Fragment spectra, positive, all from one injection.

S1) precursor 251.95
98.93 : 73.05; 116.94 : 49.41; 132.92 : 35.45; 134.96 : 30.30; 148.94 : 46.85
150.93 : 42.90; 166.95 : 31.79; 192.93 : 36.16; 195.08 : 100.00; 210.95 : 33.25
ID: Likely inorganic or metal-containing ion. A better scan would help confirm this. Observed at 0.6 min.

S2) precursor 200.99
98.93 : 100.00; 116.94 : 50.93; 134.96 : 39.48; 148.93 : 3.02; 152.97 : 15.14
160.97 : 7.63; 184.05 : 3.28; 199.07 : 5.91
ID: Likely inorganic or metal-containing ion. A better scan would help confirm this. Observed at 1.5 min.

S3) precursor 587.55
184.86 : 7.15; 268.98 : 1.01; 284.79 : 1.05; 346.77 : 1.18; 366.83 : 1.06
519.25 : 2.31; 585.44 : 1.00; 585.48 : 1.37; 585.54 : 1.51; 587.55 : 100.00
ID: Likely inorganic or metal-containing ion. A better scan would help confirm this. Observed at 7.1 min.

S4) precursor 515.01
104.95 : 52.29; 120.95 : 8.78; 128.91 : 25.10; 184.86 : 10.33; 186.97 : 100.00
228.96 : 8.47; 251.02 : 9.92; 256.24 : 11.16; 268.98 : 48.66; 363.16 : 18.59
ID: Likely inorganic or metal-containing ion. A better scan would help confirm this. Observed at 5.8 min.

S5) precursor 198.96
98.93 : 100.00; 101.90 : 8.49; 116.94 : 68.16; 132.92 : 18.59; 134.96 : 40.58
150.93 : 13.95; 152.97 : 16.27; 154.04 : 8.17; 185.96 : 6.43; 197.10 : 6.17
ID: Likely inorganic or metal-containing ion. A better scan would help confirm this. Observed at 4.7 min.

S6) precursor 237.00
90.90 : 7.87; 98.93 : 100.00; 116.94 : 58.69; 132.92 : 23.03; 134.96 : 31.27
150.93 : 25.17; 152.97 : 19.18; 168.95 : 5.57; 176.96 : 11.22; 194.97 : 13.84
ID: Likely inorganic or metal-containing ion. A better scan would help confirm this. Observed at 0.2 min.

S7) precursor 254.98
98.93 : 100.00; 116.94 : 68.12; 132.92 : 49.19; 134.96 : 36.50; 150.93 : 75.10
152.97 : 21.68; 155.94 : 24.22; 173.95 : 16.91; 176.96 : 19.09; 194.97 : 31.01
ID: Likely inorganic or metal-containing ion. A better scan would help confirm this. Observed at 2.1 min.

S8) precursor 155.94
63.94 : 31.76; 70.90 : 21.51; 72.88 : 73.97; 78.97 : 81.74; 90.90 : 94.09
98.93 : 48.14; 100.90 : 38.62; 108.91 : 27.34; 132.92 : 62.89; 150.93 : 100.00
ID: Likely inorganic or metal-containing ion. A better scan would help confirm this. Observed at 0.1 min.

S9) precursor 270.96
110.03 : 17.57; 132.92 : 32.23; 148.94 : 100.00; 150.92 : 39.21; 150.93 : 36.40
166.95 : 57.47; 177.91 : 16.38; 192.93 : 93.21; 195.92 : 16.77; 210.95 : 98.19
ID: Likely inorganic or metal-containing ion. A better scan would help confirm this. Observed at 0.5 min.

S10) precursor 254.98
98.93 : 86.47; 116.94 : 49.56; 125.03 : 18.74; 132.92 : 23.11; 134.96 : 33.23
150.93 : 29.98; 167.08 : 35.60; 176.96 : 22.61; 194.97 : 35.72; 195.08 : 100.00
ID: Likely inorganic or metal-containing ion. A better scan would help confirm this. Observed at 0.5 min.

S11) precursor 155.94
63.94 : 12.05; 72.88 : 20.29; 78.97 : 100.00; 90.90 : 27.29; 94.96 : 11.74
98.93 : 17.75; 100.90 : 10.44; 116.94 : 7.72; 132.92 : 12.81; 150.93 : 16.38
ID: Likely inorganic or metal-containing ion. A better scan would help confirm this. Observed at 0.7 min.

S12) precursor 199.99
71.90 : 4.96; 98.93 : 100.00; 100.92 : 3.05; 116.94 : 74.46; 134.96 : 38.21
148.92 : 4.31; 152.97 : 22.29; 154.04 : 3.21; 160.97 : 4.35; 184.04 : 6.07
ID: Likely inorganic or metal-containing ion. A better scan would help confirm this. Observed at 4.2 min.

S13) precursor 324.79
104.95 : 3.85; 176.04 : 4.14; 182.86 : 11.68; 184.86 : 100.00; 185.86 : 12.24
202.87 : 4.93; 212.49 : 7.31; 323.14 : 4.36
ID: Likely inorganic or metal-containing ion. A better scan would help confirm this. Observed at 6.9 min.

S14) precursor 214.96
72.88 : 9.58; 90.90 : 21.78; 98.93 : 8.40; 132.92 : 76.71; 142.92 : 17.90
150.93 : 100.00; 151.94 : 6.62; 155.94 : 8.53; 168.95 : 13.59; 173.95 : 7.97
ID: Likely inorganic or metal-containing ion. A better scan would help confirm this. Observed at 0.2 min.

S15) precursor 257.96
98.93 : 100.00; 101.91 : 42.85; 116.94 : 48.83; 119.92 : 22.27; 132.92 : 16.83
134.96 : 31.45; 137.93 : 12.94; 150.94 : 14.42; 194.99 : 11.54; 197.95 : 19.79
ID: Likely inorganic or metal-containing ion. A better scan would help confirm this. Observed at 4.0 min.

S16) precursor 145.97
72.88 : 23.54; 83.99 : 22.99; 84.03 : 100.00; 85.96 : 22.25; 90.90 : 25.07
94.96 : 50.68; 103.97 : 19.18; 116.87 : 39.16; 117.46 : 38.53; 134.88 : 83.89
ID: Likely inorganic or metal-containing ion. A better scan would help confirm this. Observed at 0.3 min.

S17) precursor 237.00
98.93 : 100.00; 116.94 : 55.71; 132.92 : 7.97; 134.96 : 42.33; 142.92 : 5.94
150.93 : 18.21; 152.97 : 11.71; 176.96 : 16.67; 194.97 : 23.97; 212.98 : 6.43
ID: Likely inorganic or metal-containing ion. A better scan would help confirm this. Observed at 1.9 min.

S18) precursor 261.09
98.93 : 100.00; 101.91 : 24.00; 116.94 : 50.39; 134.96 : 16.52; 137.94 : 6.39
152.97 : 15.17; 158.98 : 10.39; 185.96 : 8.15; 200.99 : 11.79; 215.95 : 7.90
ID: Likely inorganic or metal-containing ion. A better scan would help confirm this. Observed at 3.8 min.

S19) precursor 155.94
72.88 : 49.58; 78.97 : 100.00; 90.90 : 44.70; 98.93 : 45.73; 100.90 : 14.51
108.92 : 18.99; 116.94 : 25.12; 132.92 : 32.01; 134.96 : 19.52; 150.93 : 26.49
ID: Likely inorganic or metal-containing ion. A better scan would help confirm this. Observed at 2.0 min.

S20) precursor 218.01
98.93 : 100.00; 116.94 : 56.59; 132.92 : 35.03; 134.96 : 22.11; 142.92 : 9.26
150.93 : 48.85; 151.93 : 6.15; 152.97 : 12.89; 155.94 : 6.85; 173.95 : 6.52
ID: Likely inorganic or metal-containing ion. A better scan would help confirm this. Observed at 1.5 min.

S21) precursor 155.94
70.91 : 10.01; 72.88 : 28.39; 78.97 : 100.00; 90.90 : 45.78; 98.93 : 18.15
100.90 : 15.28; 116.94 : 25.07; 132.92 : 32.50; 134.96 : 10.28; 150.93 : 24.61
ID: Likely inorganic or metal-containing ion. A better scan would help confirm this. Observed at 1.3 min.

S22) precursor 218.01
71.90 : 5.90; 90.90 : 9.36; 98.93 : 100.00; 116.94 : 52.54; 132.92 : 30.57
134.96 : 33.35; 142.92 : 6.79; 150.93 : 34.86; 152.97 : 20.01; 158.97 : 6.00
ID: Likely inorganic or metal-containing ion. A better scan would help confirm this. Observed at 2.1 min.

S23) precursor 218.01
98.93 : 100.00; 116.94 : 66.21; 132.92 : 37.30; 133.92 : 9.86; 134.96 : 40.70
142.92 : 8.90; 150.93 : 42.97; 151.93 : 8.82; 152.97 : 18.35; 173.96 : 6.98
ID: Likely inorganic or metal-containing ion. A better scan would help confirm this. Observed at 1.1 min.

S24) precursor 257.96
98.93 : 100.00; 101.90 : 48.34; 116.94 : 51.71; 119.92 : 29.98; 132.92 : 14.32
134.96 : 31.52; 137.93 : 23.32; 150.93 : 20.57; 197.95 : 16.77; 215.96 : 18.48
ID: Likely inorganic or metal-containing ion. A better scan would help confirm this. Observed at 3.6 min.

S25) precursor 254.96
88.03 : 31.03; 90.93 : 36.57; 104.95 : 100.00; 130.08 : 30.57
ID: Likely inorganic or metal-containing ion. A better scan would help confirm this. Observed at 5.8 min.

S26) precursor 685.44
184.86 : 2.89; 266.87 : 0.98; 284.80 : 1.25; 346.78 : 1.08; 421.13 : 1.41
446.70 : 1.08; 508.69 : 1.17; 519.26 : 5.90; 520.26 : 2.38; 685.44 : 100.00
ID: Composition C42H63NaO4P+; not identified further. Another ion of the same compound would help confirm this. Observed at 6.9 min.

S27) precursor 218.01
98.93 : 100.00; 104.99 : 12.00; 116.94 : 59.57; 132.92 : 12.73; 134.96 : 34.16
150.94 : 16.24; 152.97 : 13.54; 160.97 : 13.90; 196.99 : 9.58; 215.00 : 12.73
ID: Likely inorganic or metal-containing ion. A better scan would help confirm this. Observed at 3.6 min.

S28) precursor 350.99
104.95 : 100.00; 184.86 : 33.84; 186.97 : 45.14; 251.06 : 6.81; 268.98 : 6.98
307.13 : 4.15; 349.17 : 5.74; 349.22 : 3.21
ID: Likely inorganic or metal-containing ion. A better scan would help confirm this. Observed at 6.2 min.

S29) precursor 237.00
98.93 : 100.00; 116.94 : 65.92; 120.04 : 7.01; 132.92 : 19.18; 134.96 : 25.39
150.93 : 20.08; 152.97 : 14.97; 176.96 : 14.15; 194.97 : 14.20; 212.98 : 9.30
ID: Likely inorganic or metal-containing ion. A better scan would help confirm this. Observed at 1.1 min.

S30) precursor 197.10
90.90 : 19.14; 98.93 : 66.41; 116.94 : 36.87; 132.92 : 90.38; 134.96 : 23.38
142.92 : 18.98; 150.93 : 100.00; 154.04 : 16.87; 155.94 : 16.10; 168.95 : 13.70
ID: Tentative composition C6H14N4NaO2+. This spectrum alone may not be enough to confirm it. Observed at 1.9 min.

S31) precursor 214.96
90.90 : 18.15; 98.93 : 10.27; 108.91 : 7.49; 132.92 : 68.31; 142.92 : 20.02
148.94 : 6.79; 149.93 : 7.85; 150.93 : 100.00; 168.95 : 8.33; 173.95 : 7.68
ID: Likely inorganic or metal-containing ion. A better scan would help confirm this. Observed at 2.1 min.

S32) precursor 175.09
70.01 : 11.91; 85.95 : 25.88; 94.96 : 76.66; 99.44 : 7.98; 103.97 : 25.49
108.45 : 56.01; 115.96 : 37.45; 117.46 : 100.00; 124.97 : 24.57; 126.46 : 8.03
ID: Likely inorganic or metal-containing ion. A better scan would help confirm this. Observed at 0.3 min.

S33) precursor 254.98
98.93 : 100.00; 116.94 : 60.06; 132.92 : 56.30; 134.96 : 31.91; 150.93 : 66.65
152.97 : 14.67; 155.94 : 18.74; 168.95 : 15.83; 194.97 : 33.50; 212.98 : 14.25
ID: Likely inorganic or metal-containing ion. A better scan would help confirm this. Observed at 1.2 min.

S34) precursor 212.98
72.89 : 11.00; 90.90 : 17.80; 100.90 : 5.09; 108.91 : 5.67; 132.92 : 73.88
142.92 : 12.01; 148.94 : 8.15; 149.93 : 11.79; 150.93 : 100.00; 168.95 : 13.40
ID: Likely inorganic or metal-containing ion. A better scan would help confirm this. Observed at 1.4 min.

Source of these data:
Species: Akkermansia muciniphila
Mass spectrometer: impact HD
Preparation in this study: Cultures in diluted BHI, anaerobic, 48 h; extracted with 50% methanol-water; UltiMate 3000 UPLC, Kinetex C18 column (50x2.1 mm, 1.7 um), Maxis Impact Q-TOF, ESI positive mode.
Extract: 50% methanol-water
Time: 48 h
Strain: ATCC BAA-835
Treatment: chemical mixture
Setting: anaerobic
Medium: diluted BHI
Data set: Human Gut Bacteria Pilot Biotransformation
Keywords: Anaerobic bacteria, human gut microbiome
MassIVE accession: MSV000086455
